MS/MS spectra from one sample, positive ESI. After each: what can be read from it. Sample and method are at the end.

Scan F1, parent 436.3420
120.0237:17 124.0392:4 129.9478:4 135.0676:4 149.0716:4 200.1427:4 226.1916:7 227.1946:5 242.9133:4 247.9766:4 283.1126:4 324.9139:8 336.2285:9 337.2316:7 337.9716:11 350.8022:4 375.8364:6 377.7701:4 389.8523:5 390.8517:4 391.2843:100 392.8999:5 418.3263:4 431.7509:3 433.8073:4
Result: Unassigned. Eluted at 153 s.

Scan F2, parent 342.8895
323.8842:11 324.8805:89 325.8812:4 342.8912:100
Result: Reads as inorganic or metal-containing ion. Confidence 0.80. Eluted at 423 s.

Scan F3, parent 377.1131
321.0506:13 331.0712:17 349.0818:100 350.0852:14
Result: Unassigned. Eluted at 327 s.

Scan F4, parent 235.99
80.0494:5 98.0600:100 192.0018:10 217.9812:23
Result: Unknown. Eluted at 418 s.

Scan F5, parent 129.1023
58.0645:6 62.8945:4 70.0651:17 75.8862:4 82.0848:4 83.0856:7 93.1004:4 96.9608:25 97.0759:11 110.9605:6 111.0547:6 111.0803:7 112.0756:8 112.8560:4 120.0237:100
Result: No annotation. Eluted at 251 s.

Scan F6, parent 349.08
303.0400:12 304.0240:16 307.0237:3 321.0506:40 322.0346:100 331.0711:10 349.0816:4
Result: No confident match or formula. Eluted at 328 s.

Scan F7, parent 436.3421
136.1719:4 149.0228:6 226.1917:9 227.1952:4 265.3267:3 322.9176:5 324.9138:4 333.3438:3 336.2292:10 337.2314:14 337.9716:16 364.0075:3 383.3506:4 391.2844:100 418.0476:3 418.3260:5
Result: Unknown. Eluted at 289 s.

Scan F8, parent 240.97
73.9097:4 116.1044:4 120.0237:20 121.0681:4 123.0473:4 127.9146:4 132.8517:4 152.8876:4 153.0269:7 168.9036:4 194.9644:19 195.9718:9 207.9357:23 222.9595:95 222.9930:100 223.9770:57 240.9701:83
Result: Reads as inorganic or metal-containing ion. Confidence 0.80. Eluted at 111 s.

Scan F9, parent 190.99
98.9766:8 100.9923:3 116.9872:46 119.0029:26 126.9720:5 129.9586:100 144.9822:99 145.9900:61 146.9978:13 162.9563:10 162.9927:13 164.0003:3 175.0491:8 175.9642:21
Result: Reads as inorganic or metal-containing ion. Confidence 0.80. Eluted at 282 s.

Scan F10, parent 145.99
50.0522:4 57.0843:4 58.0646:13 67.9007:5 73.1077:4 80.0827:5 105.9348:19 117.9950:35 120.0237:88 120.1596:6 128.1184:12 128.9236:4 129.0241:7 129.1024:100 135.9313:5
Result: No confident match or formula. Eluted at 243 s.

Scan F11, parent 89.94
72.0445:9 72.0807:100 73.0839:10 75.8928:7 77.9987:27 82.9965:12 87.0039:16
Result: No annotation. Eluted at 204 s.

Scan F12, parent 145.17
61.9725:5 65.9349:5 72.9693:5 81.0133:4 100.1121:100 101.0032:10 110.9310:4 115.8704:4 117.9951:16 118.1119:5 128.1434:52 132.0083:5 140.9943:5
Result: No confident match or formula. Eluted at 302 s.

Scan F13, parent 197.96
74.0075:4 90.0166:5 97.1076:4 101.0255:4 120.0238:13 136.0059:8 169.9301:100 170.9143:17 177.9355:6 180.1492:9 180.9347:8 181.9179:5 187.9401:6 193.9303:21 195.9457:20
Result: Reads as inorganic or metal-containing ion. Confidence 0.80. Eluted at 120 s.

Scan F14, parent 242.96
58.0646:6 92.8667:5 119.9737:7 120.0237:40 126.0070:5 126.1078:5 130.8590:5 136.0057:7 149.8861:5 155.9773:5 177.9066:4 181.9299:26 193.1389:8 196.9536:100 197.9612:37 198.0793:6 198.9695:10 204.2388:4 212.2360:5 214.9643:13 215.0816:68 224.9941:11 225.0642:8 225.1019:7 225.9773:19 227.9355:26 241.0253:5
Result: Unknown. Eluted at 108 s.

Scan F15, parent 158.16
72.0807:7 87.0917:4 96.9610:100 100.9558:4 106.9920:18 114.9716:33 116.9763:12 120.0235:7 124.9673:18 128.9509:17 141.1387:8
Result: No confident match or formula. Eluted at 217 s.

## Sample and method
Source given for the study: environmental samples
Instrument: LTQ Orbitrap Velos Pro
Sample: time: day 28; treatment: DBNPA biocide; health: hydraulic fracturing impacted; material: stream water; setting: Laurel stream; microcosm type: biotic
Data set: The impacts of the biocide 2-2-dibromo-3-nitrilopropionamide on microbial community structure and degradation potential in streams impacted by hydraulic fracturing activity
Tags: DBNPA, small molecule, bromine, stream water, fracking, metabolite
